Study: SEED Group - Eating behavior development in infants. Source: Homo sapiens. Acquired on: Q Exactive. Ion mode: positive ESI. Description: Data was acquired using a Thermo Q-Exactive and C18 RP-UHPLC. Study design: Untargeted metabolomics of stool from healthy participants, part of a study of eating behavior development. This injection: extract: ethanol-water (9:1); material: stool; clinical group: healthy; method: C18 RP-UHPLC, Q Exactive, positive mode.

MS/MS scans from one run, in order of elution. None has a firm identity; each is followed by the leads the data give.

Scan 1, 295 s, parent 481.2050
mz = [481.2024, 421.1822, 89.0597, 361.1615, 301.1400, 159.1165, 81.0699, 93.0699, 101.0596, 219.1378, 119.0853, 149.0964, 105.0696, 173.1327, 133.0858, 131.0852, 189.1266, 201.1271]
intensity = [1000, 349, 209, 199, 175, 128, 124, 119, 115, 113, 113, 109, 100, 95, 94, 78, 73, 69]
Ion C22H34NaO10+, likely [M+Na]+ of C22H34O10; structure open. Confidence 0.82.
Assigned peaks: 81.0699 = C6H9+ | 89.0597 = C4H9O2+ | 93.0699 = C7H9+ | 101.0596 = C5H9O2+ | 105.0696 = C8H9+ | 119.0853 = C9H11+ | 131.0852 = C10H11+ | 149.0964 = C10H13O+ | 159.1165 = C12H15+ | 173.1327 = C13H17+ | 189.1266 = C13H17O+ | 201.1271 = C14H17O+ | 219.1378 = C14H19O2+ | 301.1400 = C16H22NaO4+ | 361.1615 = C18H26NaO6+ | 421.1822 = C20H30NaO8+ | 481.2024 = C22H34NaO10+ (precursor)

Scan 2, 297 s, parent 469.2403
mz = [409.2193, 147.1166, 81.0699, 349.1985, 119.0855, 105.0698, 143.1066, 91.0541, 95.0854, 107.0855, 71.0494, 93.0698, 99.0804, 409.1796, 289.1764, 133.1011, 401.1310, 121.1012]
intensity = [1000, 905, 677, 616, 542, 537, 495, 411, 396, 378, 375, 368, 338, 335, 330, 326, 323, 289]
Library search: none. Ranked ion formulas (unconfirmed): C22H38NaO9+ (91% of fragment height). Precursor loses C2H4O2 to 409.2193, C6H12O6 to 289.1764. Low-mass fragments fit 147.1166 C11H15+, 143.1066 C8H15O2+, 121.1012 C9H13+, 119.0855 C9H11+, 107.0855 C8H11+, 105.0698 C8H9+, 99.0804 C6H11O+, 95.0854 C7H11+, 93.0698 C7H9+, 91.0541 C7H7+, 81.0699 C6H9+, 71.0494 C4H7O+. Possible markers: 91.0541 (benzyl or tropylium).

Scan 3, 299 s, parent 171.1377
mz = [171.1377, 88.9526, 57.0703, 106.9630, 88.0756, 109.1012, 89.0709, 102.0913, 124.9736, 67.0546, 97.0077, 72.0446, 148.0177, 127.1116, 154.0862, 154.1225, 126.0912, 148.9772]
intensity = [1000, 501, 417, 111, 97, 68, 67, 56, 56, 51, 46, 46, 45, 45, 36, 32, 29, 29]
The ion is C10H19O2+.

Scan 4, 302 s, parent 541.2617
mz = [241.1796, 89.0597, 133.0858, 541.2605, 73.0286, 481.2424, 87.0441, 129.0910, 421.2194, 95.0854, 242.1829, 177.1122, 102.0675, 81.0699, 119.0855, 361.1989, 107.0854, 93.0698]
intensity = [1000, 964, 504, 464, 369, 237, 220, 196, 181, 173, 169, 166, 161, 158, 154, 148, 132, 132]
Ion formula probably C27H41O11+. This scan alone may not settle the call. Confidence 0.73.
Assigned peaks: 73.0286 = C3H5O2+ | 81.0699 = C6H9+ | 87.0441 = C4H7O2+ | 89.0597 = C4H9O2+ | 93.0698 = C7H9+ | 95.0854 = C7H11+ | 107.0854 = C8H11+ | 119.0855 = C9H11+ | 129.0910 = C7H13O2+ | 177.1122 = C8H17O4+ | 241.1796 = C14H25O3+ | 481.2424 = C25H37O9+ | 541.2605 = C27H41O11+ (precursor)

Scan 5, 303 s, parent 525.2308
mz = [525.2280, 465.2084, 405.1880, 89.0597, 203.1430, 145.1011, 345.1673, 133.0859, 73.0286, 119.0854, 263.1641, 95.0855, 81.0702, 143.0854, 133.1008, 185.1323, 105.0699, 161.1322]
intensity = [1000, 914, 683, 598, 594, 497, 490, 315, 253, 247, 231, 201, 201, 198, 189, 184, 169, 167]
Ion C24H38NaO11+, likely [M+Na]+ of C24H38O11; structure open. Confidence 0.76.
Assigned peaks: 73.0286 = C3H5O2+ | 81.0702 = C6H9+ | 89.0597 = C4H9O2+ | 95.0855 = C7H11+ | 105.0699 = C8H9+ | 119.0854 = C9H11+ | 143.0854 = C11H11+ | 145.1011 = C11H13+ | 161.1322 = C12H17+ | 185.1323 = C14H17+ | 203.1430 = C14H19O+ | 263.1641 = C16H23O3+ | 345.1673 = C18H26NaO5+ | 405.1880 = C20H30NaO7+ | 465.2084 = C22H34NaO9+ | 525.2280 = C24H38NaO11+ (precursor)

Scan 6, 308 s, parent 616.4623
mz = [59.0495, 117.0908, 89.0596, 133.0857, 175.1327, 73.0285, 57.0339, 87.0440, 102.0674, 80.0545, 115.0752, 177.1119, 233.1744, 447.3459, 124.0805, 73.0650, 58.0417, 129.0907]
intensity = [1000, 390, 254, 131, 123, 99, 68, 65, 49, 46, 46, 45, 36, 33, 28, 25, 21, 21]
Likely PPG (10), CC(O)COC(C)COC(C)COC(C)COC(C)COC(C)COC(C)COC(C)COC(C)COC(C)CO (C30H62O11, [M+NH4]+). Confidence 0.78.
Assigned peaks: 57.0339 = C3H5O+ | 59.0495 = C3H7O+ | 73.0285 = C3H5O2+ | 87.0440 = C4H7O2+ | 89.0596 = C4H9O2+ | 115.0752 = C6H11O2+ | 117.0908 = C6H13O2+ | 175.1327 = C9H19O3+ | 177.1119 = C8H17O4+
Candidates for C30H62O11 [M+NH4]+, with the chance of each: PPG (10), CC(O)COC(C)COC(C)COC(C)COC(C)COC(C)COC(C)COC(C)COC(C)COC(C)CO (0.78) | CC(O)COC(C)COC(C)COC(C)COC(C)COCC(C)OCC(C)OCC(C)OCC(C)OCC(C)O (0.06) | not listed (0.16)

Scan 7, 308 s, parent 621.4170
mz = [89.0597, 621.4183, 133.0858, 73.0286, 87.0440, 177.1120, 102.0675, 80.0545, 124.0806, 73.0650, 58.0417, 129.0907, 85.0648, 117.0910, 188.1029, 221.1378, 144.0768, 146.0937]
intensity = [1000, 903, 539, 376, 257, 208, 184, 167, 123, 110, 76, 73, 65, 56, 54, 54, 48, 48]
Ion C30H62NaO11+, likely [M+Na]+ of C30H62O11; structure open. Likely class: Organooxygen compounds. Another ion of the same compound would help confirm this. Confidence 0.81.
Assigned peaks: 73.0286 = C3H5O2+ | 73.0650 = C4H9O+ | 85.0648 = C5H9O+ | 87.0440 = C4H7O2+ | 89.0597 = C4H9O2+ | 117.0910 = C6H13O2+ | 129.0907 = C7H13O2+ | 177.1120 = C8H17O4+ | 221.1378 = C10H21O5+ | 621.4183 = C30H62NaO11+ (precursor)

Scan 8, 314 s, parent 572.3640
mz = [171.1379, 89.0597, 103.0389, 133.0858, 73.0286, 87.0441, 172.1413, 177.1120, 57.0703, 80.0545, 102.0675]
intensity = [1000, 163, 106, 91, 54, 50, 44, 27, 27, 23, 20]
[M+NH4]+ of C26H50O12; best candidate, uncertain: CCCCCCCC(=O)OCCOCCOCCOCCOCCOCCOCCOCCOCC(=O)O. Confidence 0.66.
Assigned peaks: 73.0286 = C3H5O2+ | 87.0441 = C4H7O2+ | 89.0597 = C4H9O2+ | 103.0389 = C4H7O3+ | 171.1379 = C10H19O2+
Candidates for C26H50O12 [M+NH4]+, with the chance of each: CCCCCCCC(=O)OCCOCCOCCOCCOCCOCCOCCOCCOCC(=O)O (0.66) | CCCCC(CC)C(=O)OCCOCCOCCOCCOCCOCCOCCOCCOCC(=O)O (0.04) | not listed (0.30)

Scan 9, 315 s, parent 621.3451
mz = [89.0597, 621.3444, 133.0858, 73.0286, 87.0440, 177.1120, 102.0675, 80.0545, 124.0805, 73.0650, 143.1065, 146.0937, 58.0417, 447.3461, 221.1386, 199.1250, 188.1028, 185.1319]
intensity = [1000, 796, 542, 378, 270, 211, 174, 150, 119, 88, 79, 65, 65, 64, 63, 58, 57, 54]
Ion C28H54NaO13+, likely [M+Na]+ of C28H54O13; structure open. This scan alone may not settle the call. Confidence 0.89.
Assigned peaks: 73.0286 = C3H5O2+ | 73.0650 = C4H9O+ | 87.0440 = C4H7O2+ | 89.0597 = C4H9O2+ | 143.1065 = C8H15O2+ | 177.1120 = C8H17O4+ | 185.1319 = C14H17+ | 221.1386 = C10H21O5+ | 447.3461 = C26H48NaO4+ | 621.3444 = C28H54NaO13+ (precursor)
Candidates for C28H54O13 [M+Na]+, with the chance of each: CCCCCCCC(=O)OCCOCCOCCOCCOCCOCCOCCOCCOCCOCC(=O)O (0.39) | CCCCC(CC)C(=O)OCCOCCOCCOCCOCCOCCOCCOCCOCCOCC(=O)O (0.06) | not listed (0.55)

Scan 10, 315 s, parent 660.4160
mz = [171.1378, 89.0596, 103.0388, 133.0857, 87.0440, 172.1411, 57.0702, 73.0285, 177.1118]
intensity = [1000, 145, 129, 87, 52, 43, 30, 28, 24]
Likely CCCCCCCC(=O)OCCOCCOCCOCCOCCOCCOCCOCCOCCOCCOCC(=O)O (C30H58O14, [M+NH4]+). Confidence 0.72.
Assigned peaks: 87.0440 = C4H7O2+ | 89.0596 = C4H9O2+ | 103.0388 = C4H7O3+ | 171.1378 = C10H19O2+
Candidates for C30H58O14 [M+NH4]+, with the chance of each: CCCCCCCC(=O)OCCOCCOCCOCCOCCOCCOCCOCCOCCOCCOCC(=O)O (0.72) | not listed (0.28)

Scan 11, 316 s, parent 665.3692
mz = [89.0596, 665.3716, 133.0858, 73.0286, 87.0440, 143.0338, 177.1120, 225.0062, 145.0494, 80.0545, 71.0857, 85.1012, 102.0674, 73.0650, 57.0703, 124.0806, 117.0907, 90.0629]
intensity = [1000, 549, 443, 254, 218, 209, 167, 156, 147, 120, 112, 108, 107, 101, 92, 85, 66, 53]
Ion formula probably C30H58NaO14+. This scan alone may not settle the call. Confidence 0.80.
Assigned peaks: 57.0703 = C4H9+ | 71.0857 = C5H11+ | 73.0286 = C3H5O2+ | 73.0650 = C4H9O+ | 85.1012 = C6H13+ | 87.0440 = C4H7O2+ | 89.0596 = C4H9O2+ | 117.0907 = C6H13O2+ | 143.0338 = C6H7O4+ | 145.0494 = C6H9O4+ | 177.1120 = C8H17O4+ | 665.3716 = C30H58NaO14+ (precursor)
Candidates for C30H58O14 [M+Na]+, with the chance of each: CCCCCCCC(=O)OCCOCCOCCOCCOCCOCCOCCOCCOCCOCCOCC(=O)O (0.28) | CCCCC(CC)C(=O)OCCOCCOCCOCCOCCOCCOCCOCCOCCOCCOCC(=O)O (0.10) | not listed (0.62)

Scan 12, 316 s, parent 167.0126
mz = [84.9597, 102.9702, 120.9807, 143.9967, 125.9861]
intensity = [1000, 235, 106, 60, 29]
Likely inorganic or metal-containing ion. Confidence 0.80.

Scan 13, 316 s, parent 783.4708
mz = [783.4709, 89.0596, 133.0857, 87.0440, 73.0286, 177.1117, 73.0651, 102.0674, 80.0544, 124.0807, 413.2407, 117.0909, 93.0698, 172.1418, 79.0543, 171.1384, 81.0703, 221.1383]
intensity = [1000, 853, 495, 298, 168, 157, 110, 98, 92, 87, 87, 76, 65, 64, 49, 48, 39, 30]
[M+Na]+ of C36H72O16; best candidate, uncertain: CCCCCCCC(=O)OCCOCCOCCOCCOCCOCCOCCOCCOCCOCCOCCOCCOCCOCCO. Another ion of the same compound would help confirm this. Confidence 0.59.
Assigned peaks: 73.0286 = C3H5O2+ | 73.0651 = C4H9O+ | 79.0543 = C6H7+ | 81.0703 = C6H9+ | 87.0440 = C4H7O2+ | 89.0596 = C4H9O2+ | 93.0698 = C7H9+ | 117.0909 = C6H13O2+ | 171.1384 = C10H19O2+ | 177.1117 = C8H17O4+ | 783.4709 = C36H72NaO16+ (precursor)

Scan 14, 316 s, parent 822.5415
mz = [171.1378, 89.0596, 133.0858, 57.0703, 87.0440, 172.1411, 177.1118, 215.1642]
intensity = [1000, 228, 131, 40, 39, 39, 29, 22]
Likely CCCCCCCC(=O)OCCOCCOCCOCCOCCOCCOCCOCCOCCOCCOCCOCCOCCOCCOCCO (C38H76O17, [M+NH4]+). Confidence 0.73.
Assigned peaks: 57.0703 = C4H9+ | 89.0596 = C4H9O2+ | 171.1378 = C10H19O2+
Candidates for C38H76O17 [M+NH4]+, with the chance of each: CCCCCCCC(=O)OCCOCCOCCOCCOCCOCCOCCOCCOCCOCCOCCOCCOCCOCCOCCO (0.73) | CCCCC(CC)C(=O)OCCOCCOCCOCCOCCOCCOCCOCCOCCOCCOCCOCCOCCOCCOCCO (0.04) | not listed (0.23)

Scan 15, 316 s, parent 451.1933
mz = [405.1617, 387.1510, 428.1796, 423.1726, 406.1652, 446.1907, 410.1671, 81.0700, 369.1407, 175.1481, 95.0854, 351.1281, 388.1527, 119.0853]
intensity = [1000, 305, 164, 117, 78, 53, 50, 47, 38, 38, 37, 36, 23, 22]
Ion formula probably C21H32NaO9+. Another ion of the same compound would help confirm this. Much of the strong signal is not assigned to this ion.

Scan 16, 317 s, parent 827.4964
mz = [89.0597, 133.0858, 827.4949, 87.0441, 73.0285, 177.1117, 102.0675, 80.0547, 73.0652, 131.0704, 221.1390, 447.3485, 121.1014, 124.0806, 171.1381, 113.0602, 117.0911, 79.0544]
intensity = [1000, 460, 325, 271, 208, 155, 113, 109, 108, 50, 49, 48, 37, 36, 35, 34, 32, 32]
[M+Na]+ of C38H76O17; best candidate, uncertain: CCCCCCCC(=O)OCCOCCOCCOCCOCCOCCOCCOCCOCCOCCOCCOCCOCCOCCOCCO. Another ion of the same compound would help confirm this. Confidence 0.69.
Assigned peaks: 73.0285 = C3H5O2+ | 73.0652 = C4H9O+ | 87.0441 = C4H7O2+ | 89.0597 = C4H9O2+ | 131.0704 = C6H11O3+ | 177.1117 = C8H17O4+ | 221.1390 = C10H21O5+ | 447.3485 = C28H47O4+ | 827.4949 = C38H76NaO17+ (precursor)

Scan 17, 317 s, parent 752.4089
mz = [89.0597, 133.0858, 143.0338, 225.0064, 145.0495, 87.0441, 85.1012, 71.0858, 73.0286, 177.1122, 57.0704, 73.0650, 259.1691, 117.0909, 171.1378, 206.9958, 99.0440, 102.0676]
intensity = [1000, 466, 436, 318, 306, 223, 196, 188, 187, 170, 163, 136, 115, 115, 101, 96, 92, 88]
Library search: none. No formula scored well. Low-mass fragments fit 171.1378 C10H19O2+, 117.0909 C6H13O2+, 99.0440 C5H7O2+, 89.0597 C4H9O2+, 87.0441 C4H7O2+, 85.1012 C6H13+, 73.0650 C4H9O+, 73.0286 C3H5O2+, 71.0858 C5H11+, 57.0704 C4H9+. Possible markers: 89.0597 (polyethylene glycol unit).

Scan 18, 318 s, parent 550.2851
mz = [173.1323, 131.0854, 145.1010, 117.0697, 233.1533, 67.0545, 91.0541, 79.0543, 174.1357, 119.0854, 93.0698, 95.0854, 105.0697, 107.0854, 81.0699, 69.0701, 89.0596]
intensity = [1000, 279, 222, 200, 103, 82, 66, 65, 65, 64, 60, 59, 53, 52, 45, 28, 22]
Ion C25H44NO12+, likely [M+NH4]+ of C25H40O12; structure open. Confidence 0.79.
Assigned peaks: 67.0545 = C5H7+ | 79.0543 = C6H7+ | 81.0699 = C6H9+ | 91.0541 = C7H7+ | 93.0698 = C7H9+ | 95.0854 = C7H11+ | 105.0697 = C8H9+ | 107.0854 = C8H11+ | 117.0697 = C9H9+ | 119.0854 = C9H11+ | 131.0854 = C10H11+ | 145.1010 = C11H13+ | 173.1323 = C13H17+ | 233.1533 = C15H21O2+

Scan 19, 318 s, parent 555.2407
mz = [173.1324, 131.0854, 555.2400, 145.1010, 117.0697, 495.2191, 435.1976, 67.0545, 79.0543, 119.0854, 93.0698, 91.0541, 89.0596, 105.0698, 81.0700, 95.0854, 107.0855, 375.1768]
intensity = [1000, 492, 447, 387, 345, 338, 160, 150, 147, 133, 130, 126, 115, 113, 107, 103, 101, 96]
Ion C25H40NaO12+, likely [M+Na]+ of C25H40O12; structure open. Another ion of the same compound would help confirm this. Confidence 0.73.
Assigned peaks: 67.0545 = C5H7+ | 79.0543 = C6H7+ | 81.0700 = C6H9+ | 89.0596 = C4H9O2+ | 91.0541 = C7H7+ | 93.0698 = C7H9+ | 95.0854 = C7H11+ | 105.0698 = C8H9+ | 107.0855 = C8H11+ | 117.0697 = C9H9+ | 119.0854 = C9H11+ | 131.0854 = C10H11+ | 145.1010 = C11H13+ | 173.1324 = C13H17+ | 375.1768 = C19H28NaO6+ | 435.1976 = C21H32NaO8+ | 495.2191 = C23H36NaO10+ | 555.2400 = C25H40NaO12+ (precursor)

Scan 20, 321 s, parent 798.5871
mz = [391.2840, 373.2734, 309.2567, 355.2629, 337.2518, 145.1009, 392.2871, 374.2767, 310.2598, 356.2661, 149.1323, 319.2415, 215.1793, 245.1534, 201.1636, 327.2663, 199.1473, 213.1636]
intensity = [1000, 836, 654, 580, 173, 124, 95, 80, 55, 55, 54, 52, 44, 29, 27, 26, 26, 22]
[2M+NH4]+ of C24H38O4; probably 12-Ketolithocholic acid, CC(CCC(=O)O)C1CCC2C3CCC4CC(O)CCC4(C)C3CC(=O)C12C or a near isomer. Likely class: Steroids and steroid derivatives. Another ion of the same compound would help confirm this. Confidence 0.78.
Assigned peaks: 145.1009 = C11H13+ | 149.1323 = C11H17+ | 215.1793 = C16H23+ | 309.2567 = C23H33+ | 319.2415 = C24H31+ | 337.2518 = C24H33O+ | 355.2629 = C24H35O2+ | 373.2734 = C24H37O3+ | 391.2840 = C24H39O4+

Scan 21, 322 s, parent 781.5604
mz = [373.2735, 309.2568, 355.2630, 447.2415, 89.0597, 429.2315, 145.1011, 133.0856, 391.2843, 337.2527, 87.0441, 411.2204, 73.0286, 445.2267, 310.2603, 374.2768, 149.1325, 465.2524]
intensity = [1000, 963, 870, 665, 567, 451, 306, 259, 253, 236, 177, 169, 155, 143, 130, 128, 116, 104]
The ion is C48H77O8+. This scan alone may not settle the call. Confidence 0.96.
Assigned peaks: 73.0286 = C3H5O2+ | 87.0441 = C4H7O2+ | 145.1011 = C11H13+ | 149.1325 = C11H17+ | 309.2568 = C23H33+ | 337.2527 = C24H33O+ | 355.2630 = C24H35O2+ | 373.2735 = C24H37O3+ | 391.2843 = C24H39O4+

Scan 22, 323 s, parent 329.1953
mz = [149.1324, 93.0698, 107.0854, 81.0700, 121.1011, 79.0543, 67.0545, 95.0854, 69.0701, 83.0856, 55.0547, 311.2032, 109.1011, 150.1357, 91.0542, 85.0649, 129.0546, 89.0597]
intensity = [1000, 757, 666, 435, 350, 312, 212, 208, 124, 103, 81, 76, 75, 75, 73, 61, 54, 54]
Ion C17H29O6+, likely [M+H]+ of C17H28O6; structure open. Confidence 0.85.
Assigned peaks: 55.0547 = C4H7+ | 67.0545 = C5H7+ | 69.0701 = C5H9+ | 79.0543 = C6H7+ | 81.0700 = C6H9+ | 83.0856 = C6H11+ | 85.0649 = C5H9O+ | 89.0597 = C4H9O2+ | 91.0542 = C7H7+ | 93.0698 = C7H9+ | 95.0854 = C7H11+ | 107.0854 = C8H11+ | 109.1011 = C8H13+ | 121.1011 = C9H13+ | 129.0546 = C6H9O3+ | 149.1324 = C11H17+

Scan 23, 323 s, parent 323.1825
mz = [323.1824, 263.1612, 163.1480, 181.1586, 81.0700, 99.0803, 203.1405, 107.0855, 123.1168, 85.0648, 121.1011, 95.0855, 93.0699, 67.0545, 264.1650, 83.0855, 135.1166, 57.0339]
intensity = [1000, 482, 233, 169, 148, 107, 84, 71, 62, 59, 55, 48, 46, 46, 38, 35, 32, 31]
Ion C16H28NaO5+, likely [M+Na]+ of C16H28O5; structure open. Confidence 0.78.
Assigned peaks: 57.0339 = C3H5O+ | 67.0545 = C5H7+ | 81.0700 = C6H9+ | 83.0855 = C6H11+ | 85.0648 = C5H9O+ | 93.0699 = C7H9+ | 95.0855 = C7H11+ | 99.0803 = C6H11O+ | 107.0855 = C8H11+ | 121.1011 = C9H13+ | 123.1168 = C9H15+ | 135.1166 = C10H15+ | 163.1480 = C12H19+ | 181.1586 = C12H21O+ | 203.1405 = C12H20NaO+ | 263.1612 = C14H24NaO3+ | 323.1824 = C16H28NaO5+ (precursor)

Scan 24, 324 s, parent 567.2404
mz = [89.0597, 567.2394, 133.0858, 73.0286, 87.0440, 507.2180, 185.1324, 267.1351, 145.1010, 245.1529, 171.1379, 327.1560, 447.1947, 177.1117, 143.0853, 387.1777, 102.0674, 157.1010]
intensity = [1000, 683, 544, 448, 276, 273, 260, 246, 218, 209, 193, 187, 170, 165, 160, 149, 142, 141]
Ion formula probably C26H40NaO12+. Confidence 0.59.
Assigned peaks: 73.0286 = C3H5O2+ | 87.0440 = C4H7O2+ | 89.0597 = C4H9O2+ | 143.0853 = C11H11+ | 145.1010 = C11H13+ | 157.1010 = C12H13+ | 171.1379 = C10H19O2+ | 177.1117 = C8H17O4+ | 185.1324 = C14H17+ | 245.1529 = C16H21O2+ | 267.1351 = C16H20NaO2+ | 327.1560 = C18H24NaO4+ | 387.1777 = C20H28NaO6+ | 507.2180 = C24H36NaO10+ | 567.2394 = C26H40NaO12+ (precursor)

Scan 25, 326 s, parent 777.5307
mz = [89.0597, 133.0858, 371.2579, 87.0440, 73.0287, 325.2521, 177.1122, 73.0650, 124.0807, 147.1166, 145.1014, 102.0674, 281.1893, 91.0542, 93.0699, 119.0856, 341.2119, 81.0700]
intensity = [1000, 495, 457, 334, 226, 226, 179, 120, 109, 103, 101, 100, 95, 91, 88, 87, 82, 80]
Ion formula probably C48H73O8+. This scan alone may not settle the call. Confidence 0.83.
Assigned peaks: 73.0287 = C3H5O2+ | 73.0650 = C4H9O+ | 81.0700 = C6H9+ | 87.0440 = C4H7O2+ | 91.0542 = C7H7+ | 93.0699 = C7H9+ | 119.0856 = C9H11+ | 145.1014 = C11H13+ | 147.1166 = C11H15+ | 281.1893 = C20H25O+ | 325.2521 = C23H33O+ | 341.2119 = C22H29O3+ | 371.2579 = C24H35O3+
